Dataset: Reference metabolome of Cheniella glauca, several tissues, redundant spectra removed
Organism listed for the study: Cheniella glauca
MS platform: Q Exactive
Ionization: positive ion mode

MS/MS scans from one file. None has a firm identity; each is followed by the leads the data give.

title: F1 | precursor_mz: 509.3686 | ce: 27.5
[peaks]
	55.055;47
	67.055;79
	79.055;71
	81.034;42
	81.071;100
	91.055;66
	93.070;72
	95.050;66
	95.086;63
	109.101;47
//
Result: By mass alone: 109.101 C8H13+, 95.050 C6H7O+.

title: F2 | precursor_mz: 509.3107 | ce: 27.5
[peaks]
	67.055;48 (C5H7+)
	79.055;51 (C6H7+)
	81.071;72 (C6H9+)
	91.055;58 (C7H7+)
	93.070;53 (C7H9+)
	147.117;49 (C11H15+)
	271.060;100 (C15H11O5+)
	281.174;48 (C16H25O4+)
	300.063;44
	491.299;46
//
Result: C28H45O8+; most likely C28H44O8 as [M+H]+. No structure assigned.

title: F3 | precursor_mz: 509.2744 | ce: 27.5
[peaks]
	67.055;53 (C5H7+)
	81.034;75 (C5H5O+)
	81.071;56 (C6H9+)
	91.055;70 (C7H7+)
	93.070;45 (C7H9+)
	105.070;52 (C8H9+)
	133.101;50 (C10H13+)
	193.122;62 (C12H17O2+)
	211.133;75 (C12H19O3+)
	509.274;100 (precursor)
//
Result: Tentative composition C27H41O9+.

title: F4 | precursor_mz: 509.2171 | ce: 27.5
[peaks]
	137.060;100 (C8H9O2+)
	151.075;45 (C9H11O2+)
	161.060;60 (C10H9O2+)
	175.076;26 (C11H11O2+)
	189.091;35 (C12H13O2+)
	195.102;20 (C11H15O3+)
	207.101;27 (C12H15O3+)
	297.112;17 (C18H17O4+)
	311.128;18 (C19H19O4+ (loss of C10H14O4))
	337.144;15 (C21H21O4+ (loss of C8H12O4))
//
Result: Tentative composition C29H33O8+.

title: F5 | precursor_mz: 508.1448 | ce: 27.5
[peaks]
	71.050;33 (C4H7O+)
	85.029;39 (C4H5O2+)
	137.023;83 (C7H5O3+)
	153.127;24 (C10H17O+)
	303.049;49 (C15H11O7+)
	316.081;16 (C16H14NO6+ (loss of C7H12O6))
	327.050;59 (C17H11O7+ (loss of C6H15NO5))
	344.076;100 (C17H14NO7+ (loss of C6H12O5))
	345.059;31
	362.086;32
//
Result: C23H26NO12+; most likely C23H25NO12 as [M+H]+. No structure assigned.

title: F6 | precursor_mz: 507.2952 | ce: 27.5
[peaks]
	55.055;35 (C4H7+)
	67.055;90 (C5H7+)
	79.055;100 (C6H7+)
	81.071;62 (C6H9+)
	91.055;81 (C7H7+)
	93.070;80 (C7H9+)
	95.050;43 (C6H7O+)
	105.070;55 (C8H9+)
	119.086;40 (C9H11+)
	147.117;40 (C11H15+)
//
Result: Tentative composition C28H43O8+.

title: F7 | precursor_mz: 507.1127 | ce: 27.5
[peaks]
	81.034;5 (C5H5O+)
	97.029;4 (C5H5O2+)
	127.039;4 (C6H7O3+)
	153.018;53 (C7H5O4+)
	171.029;6 (C7H7O5+)
	193.049;100 (C10H9O4+)
	297.060;5 (C13H13O8+)
	345.060;7 (C17H13O8+ (loss of C6H10O5))
//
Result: Tentatively Cc1cc(=O)c2c(O)cc(OC3OC(COC(=O)c4cc(O)c(O)c(O)c4)C(O)C(O)C3O)cc2o1 or a related isomer (C23H22O13, [M+H]+). Likely class: Organooxygen compounds.
Structure candidates for C23H22O13 [M+H]+, most likely first: Cc1cc(=O)c2c(O)cc(OC3OC(COC(=O)c4cc(O)c(O)c(O)c4)C(O)C(O)C3O)cc2o1 0.55; COc1cc2ccc(=O)oc2cc1OC1OC(COC(=O)c2cc(O)c(O)c(O)c2)C(O)C(O)C1O 0.05; not listed 0.40

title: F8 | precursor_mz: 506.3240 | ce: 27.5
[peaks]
	55.055;14 (C4H7+)
	67.055;30 (C5H7+)
	69.071;18 (C5H9+)
	72.082;63 (C4H10N+)
	81.071;30 (C6H9+)
	83.086;9 (C6H11+)
	93.070;9 (C7H9+)
	95.086;21 (C7H11+)
	170.058;55 (C4H13NO4P+)
	337.273;100 (C21H37O3+ (loss of C4H12NO4P))
//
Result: Tentatively CCCCCC=CCC=CCCCCCCCC(=O)OC(CO)COP(=O)(O)OCCN(C)C or a related isomer (C25H48NO7P, [M+H]+). Likely class: Glycerophospholipids.
Structure candidates for C25H48NO7P [M+H]+, most likely first: CCCCCC=CCC=CCCCCCCCC(=O)OC(CO)COP(=O)(O)OCCN(C)C 0.24; CCCCCC=CCC=CCCCCCCCC(=O)OCC(O)COP(=O)(O)OCCN(C)C (in silico) 0.07; not listed 0.69

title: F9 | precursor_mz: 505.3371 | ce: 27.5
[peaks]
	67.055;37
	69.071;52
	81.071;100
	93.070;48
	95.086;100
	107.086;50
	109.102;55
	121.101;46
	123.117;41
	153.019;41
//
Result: By mass alone: 123.117 C9H15+, 121.101 C9H13+, 109.102 C8H13+.

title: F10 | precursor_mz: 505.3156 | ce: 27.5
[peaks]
	67.055;32 (C5H7+)
	72.081;100
	79.055;43 (C6H7+)
	81.070;27 (C6H9+)
	91.055;31 (C7H7+)
	93.070;42 (C7H9+)
	105.070;27 (C8H9+)
	147.117;24 (C11H15+)
	281.175;29 (C16H25O4+)
	487.305;24 (C29H43O6+ (loss of H2O))
//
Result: The ion is C29H45O7+.

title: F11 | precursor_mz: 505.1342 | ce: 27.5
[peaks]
	69.034;7 (C4H5O+)
	81.034;11 (C5H5O+)
	85.029;6 (C4H5O2+)
	97.029;5 (C5H5O2+)
	109.029;6 (C6H5O2+)
	127.039;5 (C6H7O3+)
	187.060;5 (C8H11O5+)
	301.071;100 (C16H13O6+)
//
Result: Tentatively Rhamnocitrin 3-(6''-acetylglucoside), COc1cc(O)c2c(=O)c(OC3OC(COC(C)=O)C(O)C(O)C3O)c(-c3ccc(O)cc3)oc2c1 or a related isomer (C24H24O12, [M+H]+). Likely class: Flavonoids.
Structure candidates for C24H24O12 [M+H]+, most likely first: Rhamnocitrin 3-(6''-acetylglucoside), COc1cc(O)c2c(=O)c(OC3OC(COC(C)=O)C(O)C(O)C3O)c(-c3ccc(O)cc3)oc2c1 0.24; COc1ccc(-c2oc3cc(O)cc(O)c3c(=O)c2OC2OC(COC(C)=O)C(O)C(O)C2O)cc1 (in silico) 0.03; not listed 0.73

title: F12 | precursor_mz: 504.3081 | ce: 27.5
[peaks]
	67.055;43 (C5H7+)
	72.082;76 (C4H10N+)
	79.055;21 (C6H7+)
	81.071;38 (C6H9+)
	91.055;13 (C7H7+)
	93.070;25 (C7H9+)
	95.086;21 (C7H11+)
	107.086;10 (C8H11+)
	170.058;61 (C4H13NO4P+)
	335.258;100 (C21H35O3+ (loss of C4H12NO4P))
//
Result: Tentatively CCC=CCC=CCC=CCCCCCCCC(=O)OCC(O)COP(=O)(O)OCCN(C)C or a related isomer (C25H46NO7P, [M+H]+). Likely class: Glycerophospholipids.
Structure candidates for C25H46NO7P [M+H]+, most likely first: CCC=CCC=CCC=CCCCCCCCC(=O)OCC(O)COP(=O)(O)OCCN(C)C 0.32; CCC=CCC=CCC=CCCCCCCCC(=O)OC(CO)COP(=O)(O)OCCN(C)C (in silico) 0.04; not listed 0.64

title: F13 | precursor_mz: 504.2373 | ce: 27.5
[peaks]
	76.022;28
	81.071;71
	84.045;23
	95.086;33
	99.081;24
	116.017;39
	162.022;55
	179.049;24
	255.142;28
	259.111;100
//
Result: By mass alone: 99.081 C6H11O+.

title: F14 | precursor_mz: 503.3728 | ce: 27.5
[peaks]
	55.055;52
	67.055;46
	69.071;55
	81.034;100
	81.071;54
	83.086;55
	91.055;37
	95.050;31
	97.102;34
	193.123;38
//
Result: By mass alone: 97.102 C7H13+, 95.050 C6H7O+, 91.055 C7H7+. Possible markers: 91.055 (benzyl or tropylium).

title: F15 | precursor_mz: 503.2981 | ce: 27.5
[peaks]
	67.055;25 (C5H7+)
	79.055;9 (C6H7+)
	81.071;13 (C6H9+)
	91.055;10 (C7H7+)
	93.070;8 (C7H9+)
	105.070;9 (C8H9+)
	109.102;11 (C8H13+)
	133.101;6 (C10H13+)
	275.201;10 (C18H27O2+)
	503.296;100 (precursor)
//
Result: C27H44NaO7+; most likely C27H44O7 as [M+Na]+. No structure assigned.

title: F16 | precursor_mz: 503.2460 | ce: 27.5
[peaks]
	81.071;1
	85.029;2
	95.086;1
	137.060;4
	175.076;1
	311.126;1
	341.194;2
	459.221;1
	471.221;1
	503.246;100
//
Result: Precursor loses CH4O to 471.221, C6H10O5 to 341.194. By mass alone: 137.060 C8H9O2+, 95.086 C7H11+.

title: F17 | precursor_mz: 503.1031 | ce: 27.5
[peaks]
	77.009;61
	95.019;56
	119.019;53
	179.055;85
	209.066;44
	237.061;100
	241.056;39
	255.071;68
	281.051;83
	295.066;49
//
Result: No annotation.

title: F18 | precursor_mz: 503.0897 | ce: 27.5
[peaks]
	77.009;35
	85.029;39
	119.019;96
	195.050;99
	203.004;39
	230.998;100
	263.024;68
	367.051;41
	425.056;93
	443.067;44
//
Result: No annotation.

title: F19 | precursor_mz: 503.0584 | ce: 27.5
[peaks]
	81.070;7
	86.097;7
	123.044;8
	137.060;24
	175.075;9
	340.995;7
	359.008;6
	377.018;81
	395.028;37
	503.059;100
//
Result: By mass alone: 123.044 C7H7O2+, 81.070 C6H9+.

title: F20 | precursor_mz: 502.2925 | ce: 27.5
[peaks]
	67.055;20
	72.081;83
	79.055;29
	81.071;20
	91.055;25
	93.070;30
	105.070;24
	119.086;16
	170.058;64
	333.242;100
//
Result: By mass alone: 119.086 C9H11+, 105.070 C8H9+.

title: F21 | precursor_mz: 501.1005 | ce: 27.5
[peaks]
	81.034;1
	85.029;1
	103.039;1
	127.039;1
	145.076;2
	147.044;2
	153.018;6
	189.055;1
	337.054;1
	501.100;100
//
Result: By mass alone: 145.076 C9H9N2+, 127.039 C6H7O3+, 103.039 C4H7O3+.

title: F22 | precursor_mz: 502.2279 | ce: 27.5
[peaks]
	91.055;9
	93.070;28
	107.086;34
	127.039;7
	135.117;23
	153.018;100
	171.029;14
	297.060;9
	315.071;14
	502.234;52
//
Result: By mass alone: 171.029 C7H7O5+, 135.117 C10H15+, 127.039 C6H7O3+, 107.086 C8H11+, 91.055 C7H7+. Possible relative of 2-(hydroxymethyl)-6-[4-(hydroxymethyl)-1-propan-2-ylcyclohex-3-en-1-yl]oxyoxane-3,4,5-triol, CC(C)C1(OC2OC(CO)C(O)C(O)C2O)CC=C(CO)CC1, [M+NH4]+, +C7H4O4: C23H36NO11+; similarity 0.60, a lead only.

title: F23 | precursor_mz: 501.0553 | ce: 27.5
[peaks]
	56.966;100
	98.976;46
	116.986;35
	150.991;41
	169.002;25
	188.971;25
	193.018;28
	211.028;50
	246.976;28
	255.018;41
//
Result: Reads as metal adduct ion.

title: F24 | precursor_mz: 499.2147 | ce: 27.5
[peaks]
	331.100;45 (C12H20NaO9+ (loss of C10H16O2))
	499.215;100 (precursor)
//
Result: Tentative composition C22H36NaO11+.

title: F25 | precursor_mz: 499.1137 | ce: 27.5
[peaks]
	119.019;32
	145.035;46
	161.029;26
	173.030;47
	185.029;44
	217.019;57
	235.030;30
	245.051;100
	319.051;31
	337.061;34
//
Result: Precursor loses C6H10O5 to 337.061, C6H12O6 to 319.051.

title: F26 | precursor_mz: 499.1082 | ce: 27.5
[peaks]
	81.034;6 (C5H5O+)
	97.029;6 (C5H5O2+)
	109.029;5 (C6H5O2+)
	127.039;6 (C6H7O3+)
	139.039;8 (C7H7O3+)
	143.034;6 (C6H7O4+)
	153.018;100 (C7H5O4+)
	171.029;11 (C7H7O5+)
	297.060;8 (C13H13O8+)
	315.071;6 (C13H15O9+ (loss of C8H8O5))
//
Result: Tentatively COC(=O)c1cc(O)c(O)c(OC2OC(COC(=O)c3cc(O)c(O)c(O)c3)C(O)C(O)C2O)c1 or a related isomer (C21H22O14, [M+H]+).

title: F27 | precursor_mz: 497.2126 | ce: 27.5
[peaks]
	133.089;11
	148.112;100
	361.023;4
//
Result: By mass alone: 148.112 C10H14N+. Ranked ion formulas (unconfirmed): C23H33N2O10+ (score 0.71, explains 78%).

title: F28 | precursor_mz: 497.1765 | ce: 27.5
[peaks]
	69.071;49 (C5H9+)
	97.065;8 (C6H9O+)
	150.055;58 (C8H8NO2+)
	166.050;19 (C8H8NO3+)
	218.118;20 (C13H16NO2+)
	228.102;10 (C14H14NO2+)
	246.112;19 (C14H16NO3+)
	289.117;9
	317.113;28 (C16H17N2O5+ (loss of C6H12O6))
	335.124;100 (C16H19N2O6+ (loss of C6H10O5))
//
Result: C22H29N2O11+; most likely C22H28N2O11 as [M+H]+. No structure assigned.

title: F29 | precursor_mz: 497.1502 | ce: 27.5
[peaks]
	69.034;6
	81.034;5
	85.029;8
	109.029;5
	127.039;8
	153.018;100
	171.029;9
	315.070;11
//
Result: By mass alone: 171.029 C7H7O5+, 127.039 C6H7O3+, 81.034 C5H5O+.

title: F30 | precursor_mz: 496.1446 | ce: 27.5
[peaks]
	81.034;7 (C5H5O+)
	97.029;5 (C5H5O2+)
	109.029;5 (C6H5O2+)
	127.039;8 (C6H7O3+)
	143.034;6 (C6H7O4+)
	153.018;100 (C7H5O4+)
	171.029;14 (C7H7O5+)
	297.061;12 (C13H13O8+ (loss of C9H13NO4))
	315.071;16 (C13H15O9+ (loss of C9H11NO3))
//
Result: Tentatively O=C(O)C=Cc1ccc(OC2OC(COC(=O)c3cc(O)c(O)c(O)c3)C(O)C(O)C2O)cc1 or a related isomer (C22H22O12, [M+NH4]+).
Structure candidates for C22H22O12 [M+NH4]+, most likely first: O=C(O)C=Cc1ccc(OC2OC(COC(=O)c3cc(O)c(O)c(O)c3)C(O)C(O)C2O)cc1 0.34; not listed 0.66

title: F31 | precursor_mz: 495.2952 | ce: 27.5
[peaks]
	67.055;44 (C5H7+)
	79.055;44 (C6H7+)
	81.034;87 (C5H5O+)
	81.071;47 (C6H9+)
	85.029;51 (C4H5O2+)
	91.055;57 (C7H7+)
	95.050;41 (C6H7O+)
	193.122;85 (C12H17O2+)
	211.133;100 (C12H19O3+)
	495.295;71 (precursor)
//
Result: Tentative composition C27H43O8+.

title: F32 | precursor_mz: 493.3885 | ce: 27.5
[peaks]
	57.071;46 (C4H9+)
	67.055;50 (C5H7+)
	71.086;31 (C5H11+)
	79.055;31 (C6H7+)
	81.071;36 (C6H9+)
	93.070;44 (C7H9+)
	95.086;34 (C7H11+)
	107.086;26 (C8H11+)
	135.117;44 (C10H15+)
	493.388;100 (precursor)
//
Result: Tentative composition C30H53O5+.

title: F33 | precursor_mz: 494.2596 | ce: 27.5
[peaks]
	57.034;10 (C3H5O+)
	69.071;12 (C5H9+)
	71.050;70 (C4H7O+)
	83.050;14 (C5H7O+)
	85.029;100 (C4H5O2+)
	123.117;10 (C9H15+)
	129.055;43 (C6H9O3+)
	147.065;20 (C6H11O4+)
	151.112;19 (C10H15O+)
	297.170;12 (C16H25O5+ (loss of C6H15NO6))
//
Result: Tentatively CC(C)=CCCC(C)=CC(=O)OC1OC(COC2OC(C)C(O)C(O)C2O)C(O)C(O)C1O or a related isomer (C22H36O11, [M+NH4]+).
Structure candidates for C22H36O11 [M+NH4]+, most likely first: CC(C)=CCCC(C)=CC(=O)OC1OC(COC2OC(C)C(O)C(O)C2O)C(O)C(O)C1O 0.22; not listed 0.78

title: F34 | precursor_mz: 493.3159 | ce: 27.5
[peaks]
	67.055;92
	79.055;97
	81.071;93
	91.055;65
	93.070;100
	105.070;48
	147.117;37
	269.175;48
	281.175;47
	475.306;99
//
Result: Precursor loses H2O to 475.306. By mass alone: 147.117 C11H15+, 105.070 C8H9+.
